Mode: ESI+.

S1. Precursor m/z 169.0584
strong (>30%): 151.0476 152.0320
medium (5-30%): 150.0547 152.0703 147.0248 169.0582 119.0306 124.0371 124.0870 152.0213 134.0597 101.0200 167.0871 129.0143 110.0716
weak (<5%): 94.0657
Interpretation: [M+Na]+ of C5H10N2O3, probably Glutamine, NC(=O)CCC(N)C(=O)O. Estimated probability 0.78. Elutes at 0.3 min.
Chance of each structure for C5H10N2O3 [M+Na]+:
  Glutamine, NC(=O)CCC(N)C(=O)O 0.78
  none of these 0.22
Peaks:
  124.0371 = C4H7NNaO2+ (loss of CH3NO)
  151.0476 = C5H8N2NaO2+ (loss of H2O)
  152.0320 = C5H7NNaO3+ (loss of NH3)
  169.0582 = C5H10N2NaO3+ precursor

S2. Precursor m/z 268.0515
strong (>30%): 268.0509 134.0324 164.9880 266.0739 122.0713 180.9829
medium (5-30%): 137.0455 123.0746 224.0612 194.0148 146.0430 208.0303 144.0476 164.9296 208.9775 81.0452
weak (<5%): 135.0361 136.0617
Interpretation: Composition C9H15KN3O2S+; not identified further. Another ion of the same compound would help confirm this. Elutes at 0.3 min.

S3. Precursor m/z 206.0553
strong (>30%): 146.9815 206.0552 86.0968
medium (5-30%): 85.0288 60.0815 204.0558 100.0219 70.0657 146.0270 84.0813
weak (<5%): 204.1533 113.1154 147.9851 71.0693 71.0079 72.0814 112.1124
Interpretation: [M+Na]+ of C5H14NO4P; best candidate, uncertain: Phosphocholine, C[N+](C)(C)CCOP(=O)([O-])O. Estimated probability 0.69. Elutes at 0.3 min.
Chance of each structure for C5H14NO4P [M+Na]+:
  Phosphocholine, C[N+](C)(C)CCOP(=O)([O-])O 0.69
  none of these 0.31
Peaks:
  60.0815 = C3H10N+ (loss of C2H4NaO4P)
  70.0657 = C4H8N+ (loss of CH6NaO4P)
  84.0813 = C5H10N+ (loss of H4NaO4P)
  86.0968 = C5H12N+ (loss of H2NaO4P)
  146.9815 = C2H5NaO4P+ (loss of C3H9N)
  206.0552 = C5H14NNaO4P+ precursor

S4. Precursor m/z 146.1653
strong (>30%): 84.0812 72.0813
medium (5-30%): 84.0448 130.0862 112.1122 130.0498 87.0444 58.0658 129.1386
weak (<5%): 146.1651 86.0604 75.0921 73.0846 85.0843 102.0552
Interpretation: Composition C7H20N3+; not identified further. Some main peaks are unassigned, so the spectrum may be mixed. Elutes at 0.3 min.

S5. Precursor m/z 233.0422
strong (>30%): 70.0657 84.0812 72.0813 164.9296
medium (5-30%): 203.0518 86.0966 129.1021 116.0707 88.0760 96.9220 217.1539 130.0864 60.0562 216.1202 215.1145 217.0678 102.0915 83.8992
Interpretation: By mass alone: 116.0707 C5H10NO2+, 88.0760 C4H10NO+, 84.0812 C5H10N+, 72.0813 C4H10N+, 70.0657 C4H8N+. Elutes at 0.3 min.

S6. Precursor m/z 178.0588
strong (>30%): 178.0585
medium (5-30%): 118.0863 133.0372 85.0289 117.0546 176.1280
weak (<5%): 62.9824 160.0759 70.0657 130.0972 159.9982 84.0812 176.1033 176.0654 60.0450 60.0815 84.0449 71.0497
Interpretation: Ion formula probably C6H9N3NaO2+. Elutes at 0.3 min.

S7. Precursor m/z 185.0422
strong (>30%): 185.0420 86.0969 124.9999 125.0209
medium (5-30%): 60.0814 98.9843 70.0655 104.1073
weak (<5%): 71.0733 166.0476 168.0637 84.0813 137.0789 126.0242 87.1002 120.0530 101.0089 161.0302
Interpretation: Mass differences fit C2H4O2 to 125.0209. Elutes at 0.3 min.

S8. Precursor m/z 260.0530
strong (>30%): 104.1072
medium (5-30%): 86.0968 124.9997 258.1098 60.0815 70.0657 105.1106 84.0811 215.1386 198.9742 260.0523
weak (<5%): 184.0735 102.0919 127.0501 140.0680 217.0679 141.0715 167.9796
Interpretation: By mass alone: 104.1072 C5H14NO+, 70.0657 C4H8N+, 60.0815 C3H10N+. Formula candidates: C6H15NO8P+ 0.26. Elutes at 0.3 min.

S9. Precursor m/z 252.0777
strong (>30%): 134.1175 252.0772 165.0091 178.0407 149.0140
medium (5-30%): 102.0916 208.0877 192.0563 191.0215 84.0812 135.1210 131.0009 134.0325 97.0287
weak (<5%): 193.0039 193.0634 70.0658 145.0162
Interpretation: Composition C9H15N3NaO2S+; not identified further. Likely class: Carboxylic acids and derivatives. Another ion of the same compound would help confirm this. Estimated probability 0.97. Elutes at 0.3 min.
Peaks:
  84.0812 = C5H10N+ (loss of C4H5N2NaO2S)
  97.0287 = C5H5O2+ (loss of C4H10N3NaS)
  102.0916 = C5H12NO+ (loss of C4H3N2NaOS)
  134.0325 = C4H5N3NaO+ (loss of C5H10OS)
  149.0140 = C5H6N2NaS+ (loss of C4H9NO2)
  165.0091 = C5H6N2NaOS+ (loss of C4H9NO)
  178.0407 = C6H9N3NaS+ (loss of C3H6O2)
  192.0563 = C7H11N3NaS+ (loss of C2H4O2)
  193.0039 = C6H6N2NaO2S+ (loss of C3H9N)
  208.0877 = C8H15N3NaS+ (loss of CO2)
  252.0772 = C9H15N3NaO2S+ precursor

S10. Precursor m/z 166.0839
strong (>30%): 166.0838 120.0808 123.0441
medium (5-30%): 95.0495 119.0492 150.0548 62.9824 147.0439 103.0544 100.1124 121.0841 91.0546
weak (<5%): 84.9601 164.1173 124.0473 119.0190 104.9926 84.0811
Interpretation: Composition C7H13NNaO2+; not identified further. Another ion of the same compound would help confirm this. Elutes at 0.3 min.

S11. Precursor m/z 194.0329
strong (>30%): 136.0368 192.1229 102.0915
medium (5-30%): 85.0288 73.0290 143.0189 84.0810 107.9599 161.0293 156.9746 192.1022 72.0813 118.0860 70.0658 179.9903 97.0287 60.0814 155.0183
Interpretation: By mass alone: 85.0288 C4H5O2+, 73.0290 C3H5O2+. Elutes at 0.3 min.

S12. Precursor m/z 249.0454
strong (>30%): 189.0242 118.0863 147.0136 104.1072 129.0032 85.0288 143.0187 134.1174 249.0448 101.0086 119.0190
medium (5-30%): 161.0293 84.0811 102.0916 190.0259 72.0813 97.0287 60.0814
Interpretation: Mass differences fit C2H4O2 to 189.0242. Elutes at 0.3 min.

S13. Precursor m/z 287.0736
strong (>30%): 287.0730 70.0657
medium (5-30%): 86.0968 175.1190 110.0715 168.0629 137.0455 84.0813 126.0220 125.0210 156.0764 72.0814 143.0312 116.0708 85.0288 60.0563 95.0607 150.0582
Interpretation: Mass differences fit C6H10O5 to 125.0210. By mass alone: 156.0764 C6H10N3O2+, 116.0708 C5H10NO2+, 110.0715 C5H8N3+, 95.0607 C5H7N2+, 86.0968 C5H12N+, 85.0288 C4H5O2+, 84.0813 C5H10N+, 72.0814 C4H10N+, 70.0657 C4H8N+. Elutes at 0.3 min.

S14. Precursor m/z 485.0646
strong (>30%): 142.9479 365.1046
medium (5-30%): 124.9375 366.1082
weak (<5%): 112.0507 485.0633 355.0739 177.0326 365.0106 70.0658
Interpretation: Formula candidates: C17H22N2NaO9S2+ 0.16. Elutes at 0.3 min.

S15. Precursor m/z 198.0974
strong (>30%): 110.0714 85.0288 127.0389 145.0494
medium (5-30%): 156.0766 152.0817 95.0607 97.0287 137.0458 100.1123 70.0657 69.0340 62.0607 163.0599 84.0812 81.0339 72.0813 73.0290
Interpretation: Ion formula probably C6H16NO6+. Estimated probability 0.71. Elutes at 0.4 min.
Peaks:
  69.0340 = C4H5O+ (loss of C2H11NO5)
  73.0290 = C3H5O2+ (loss of C3H11NO4)
  81.0339 = C5H5O+ (loss of CH11NO5)
  85.0288 = C4H5O2+ (loss of C2H11NO4)
  97.0287 = C5H5O2+ (loss of CH11NO4)
  127.0389 = C6H7O3+ (loss of H9NO3)
  145.0494 = C6H9O4+ (loss of 2 H2O + NH3)
  163.0599 = C6H11O5+ (loss of H2O + NH3)

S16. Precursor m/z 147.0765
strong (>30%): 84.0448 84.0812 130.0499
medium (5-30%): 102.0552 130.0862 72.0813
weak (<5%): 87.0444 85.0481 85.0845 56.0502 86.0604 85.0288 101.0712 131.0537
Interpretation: [M+H]+ of C5H10N2O3, probably Glutamine, NC(=O)CCC(N)C(=O)O. Estimated probability 0.89. Elutes at 0.4 min.
Chance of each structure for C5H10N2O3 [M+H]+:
  Glutamine, NC(=O)CCC(N)C(=O)O 0.89
  none of these 0.11
Peaks:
  72.0813 = C4H10N+ (loss of CHNO3)
  84.0448 = C4H6NO+ (loss of CH5NO2)
  87.0444 = C4H7O2+ (loss of CH4N2O)
  102.0552 = C4H8NO2+ (loss of CH3NO)
  130.0499 = C5H8NO3+ (loss of NH3)

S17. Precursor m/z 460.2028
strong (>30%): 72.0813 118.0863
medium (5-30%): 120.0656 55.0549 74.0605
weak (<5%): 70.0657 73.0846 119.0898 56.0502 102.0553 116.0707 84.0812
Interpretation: By mass alone: 120.0656 C4H10NO3+, 118.0863 C5H12NO2+, 74.0605 C3H8NO+, 72.0813 C4H10N+, 55.0549 C4H7+. Formula candidates: C17H34NO13+ 0.73. Elutes at 0.4 min.

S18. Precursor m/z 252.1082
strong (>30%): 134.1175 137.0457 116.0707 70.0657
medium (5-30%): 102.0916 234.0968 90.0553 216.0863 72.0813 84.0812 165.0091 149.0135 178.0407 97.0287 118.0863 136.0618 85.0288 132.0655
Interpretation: Ion formula probably C10H14N5O3+. This scan alone may not settle the call. Estimated probability 0.67. Elutes at 0.4 min.
Chance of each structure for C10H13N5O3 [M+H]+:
  Deoxyadenosine, Nc1ncnc2c1ncn2C1CC(O)C(CO)O1 0.38
  5'-deoxyadenosine, CC1OC(n2cnc3c(N)ncnc32)C(O)C1O 0.03
  none of these 0.59
Peaks:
  70.0657 = C4H8N+ (loss of C6H6N4O3)
  72.0813 = C4H10N+ (loss of C6H4N4O3)
  84.0812 = C5H10N+ (loss of C5H4N4O3)
  85.0288 = C4H5O2+ (loss of C6H9N5O)
  90.0553 = C3H8NO2+ (loss of C7H6N4O)
  97.0287 = C5H5O2+ (loss of C5H9N5O)
  116.0707 = C5H10NO2+ (loss of C5H4N4O)
  132.0655 = C5H10NO3+ (loss of C5H4N4)
  136.0618 = C5H6N5+ (loss of C5H8O3)
  137.0457 = C5H5N4O+ (loss of C5H9NO2)

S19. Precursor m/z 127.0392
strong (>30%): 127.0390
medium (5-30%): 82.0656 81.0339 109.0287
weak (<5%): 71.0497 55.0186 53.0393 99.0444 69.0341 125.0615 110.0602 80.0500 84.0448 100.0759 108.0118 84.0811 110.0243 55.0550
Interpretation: Mass differences fit H2O to 109.0287, CO to 99.0444, CH2O2 to 81.0339, C2H2O3 to 53.0393. By mass alone: 109.0287 C6H5O2+, 99.0444 C5H7O2+, 81.0339 C5H5O+, 71.0497 C4H7O+, 69.0341 C4H5O+, 55.0550 C4H7+, 55.0186 C3H3O+, 53.0393 C4H5+. Elutes at 0.4 min.

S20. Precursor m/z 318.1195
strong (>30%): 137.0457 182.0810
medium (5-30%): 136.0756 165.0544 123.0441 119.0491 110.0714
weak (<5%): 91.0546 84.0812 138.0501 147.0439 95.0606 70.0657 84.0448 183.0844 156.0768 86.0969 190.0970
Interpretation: By mass alone: 110.0714 C5H8N3+. Formula candidates: C14H16N5O4+ 0.38. Elutes at 0.4 min.

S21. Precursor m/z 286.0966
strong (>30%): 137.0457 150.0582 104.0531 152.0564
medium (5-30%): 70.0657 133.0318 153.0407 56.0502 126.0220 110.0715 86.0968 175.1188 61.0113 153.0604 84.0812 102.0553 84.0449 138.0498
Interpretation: Formula candidates: C10H16N5O3S+ 0.54. Top candidate: [M+H]+ of C10H15N5O3S. If C10H16N5O3S+: fragment formulas: 153.0407 C5H5N4O2+, 152.0564 C5H6N5O+, 150.0582 C5H12NO2S+, 137.0457 C5H5N4O+, 133.0318 C5H9O2S+, 126.0220 C2H8NO3S+, 110.0715 C5H8N3+, 104.0531 C4H10NS+, 102.0553 C4H8NO2+, 86.0968 C5H12N+, 84.0812 C5H10N+, 84.0449 C4H6NO+, 70.0657 C4H8N+, 61.0113 C2H5S+, 56.0502 C3H6N+. Elutes at 0.4 min.

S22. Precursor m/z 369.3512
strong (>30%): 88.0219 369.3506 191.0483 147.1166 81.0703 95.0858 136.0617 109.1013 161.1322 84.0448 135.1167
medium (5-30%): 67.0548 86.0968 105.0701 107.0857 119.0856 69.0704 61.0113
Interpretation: By mass alone: 161.1322 C12H17+, 147.1166 C11H15+, 135.1167 C10H15+, 119.0856 C9H11+, 109.1013 C8H13+, 107.0857 C8H11+, 105.0701 C8H9+, 95.0858 C7H11+, 86.0968 C5H12N+, 84.0448 C4H6NO+, 81.0703 C6H9+, 69.0704 C5H9+, 67.0548 C5H7+. Elutes at 0.4 min.

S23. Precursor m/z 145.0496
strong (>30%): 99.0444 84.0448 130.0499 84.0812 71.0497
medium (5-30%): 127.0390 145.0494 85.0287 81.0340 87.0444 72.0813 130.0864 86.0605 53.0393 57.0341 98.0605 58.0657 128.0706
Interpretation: Mass differences fit H2O to 127.0390, CH2O2 to 99.0444, C2H4O2 to 85.0287, C2H2O3 to 71.0497. By mass alone: 99.0444 C5H7O2+, 87.0444 C4H7O2+, 85.0287 C4H5O2+, 84.0448 C4H6NO+, 81.0340 C5H5O+, 71.0497 C4H7O+, 57.0341 C3H5O+, 53.0393 C4H5+. Elutes at 0.4 min.

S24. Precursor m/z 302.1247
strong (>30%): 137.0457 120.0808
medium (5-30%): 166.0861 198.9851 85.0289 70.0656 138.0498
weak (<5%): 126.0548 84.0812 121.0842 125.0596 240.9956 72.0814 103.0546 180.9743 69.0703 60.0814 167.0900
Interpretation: By mass alone: 120.0808 C8H10N+, 85.0289 C4H5O2+, 70.0656 C4H8N+. Formula candidates: C14H24NO2S2+ 0.14. Elutes at 0.4 min.

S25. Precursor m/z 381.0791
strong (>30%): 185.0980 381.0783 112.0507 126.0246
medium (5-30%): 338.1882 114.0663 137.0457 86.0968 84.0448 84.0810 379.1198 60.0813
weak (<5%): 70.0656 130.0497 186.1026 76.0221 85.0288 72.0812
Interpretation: By mass alone: 114.0663 C4H8N3O+, 112.0507 C4H6N3O+, 86.0968 C5H12N+, 84.0810 C5H10N+, 84.0448 C4H6NO+, 60.0813 C3H10N+. Elutes at 0.4 min.

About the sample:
Source: Mus musculus
Mass spectrometer: Q Exactive Plus
Study design: Mice infected with Trypanosoma cruzi were treated with carnitine, benznidazole or vehicle, and compared with uninfected mice. Liver and oesophagus metabolomes were profiled at day 17 after infection to test how carnitine supplementation alters infection-induced metabolic changes.
Preparation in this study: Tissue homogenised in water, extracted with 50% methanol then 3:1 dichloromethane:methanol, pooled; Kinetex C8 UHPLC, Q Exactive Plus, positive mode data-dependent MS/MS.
Sample: treatment: uninfected, no treatment; material: liver; method: C8 column, positive mode, Q Exactive Plus; strain: C3H/HeJ; health: healthy; time: 17 days after infection
Dataset: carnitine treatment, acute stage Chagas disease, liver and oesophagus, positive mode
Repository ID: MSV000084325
